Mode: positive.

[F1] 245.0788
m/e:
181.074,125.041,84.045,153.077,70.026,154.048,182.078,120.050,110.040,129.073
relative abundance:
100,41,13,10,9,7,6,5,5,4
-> By mass alone: 153.077 C6H9N4O+, 84.045 C4H6NO+. No formula scored well. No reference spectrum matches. tR 34 s.

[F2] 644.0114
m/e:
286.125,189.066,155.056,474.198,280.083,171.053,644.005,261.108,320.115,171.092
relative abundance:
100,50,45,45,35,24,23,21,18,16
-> No formula scored well. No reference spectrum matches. tR 99 s.

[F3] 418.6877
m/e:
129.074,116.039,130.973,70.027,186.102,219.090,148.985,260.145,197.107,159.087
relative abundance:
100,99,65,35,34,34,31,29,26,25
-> No formula scored well. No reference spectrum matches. tR 113 s.

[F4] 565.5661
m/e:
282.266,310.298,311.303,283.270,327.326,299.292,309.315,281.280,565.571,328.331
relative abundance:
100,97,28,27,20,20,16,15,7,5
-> Candidate ion formulas, none certain: C36H73N2O2+ 0.11. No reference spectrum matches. tR 424 s.

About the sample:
Organism or sample type: Staphylococcus sp.
Mass spectrometer: impact HD
Setting: human skin isolate
Medium: TSB
Material: culture extract of skin isolate
Extract: SPE HLB, 100% MeOH elution
Study: Human Skin Microbiome Isolates
Tags: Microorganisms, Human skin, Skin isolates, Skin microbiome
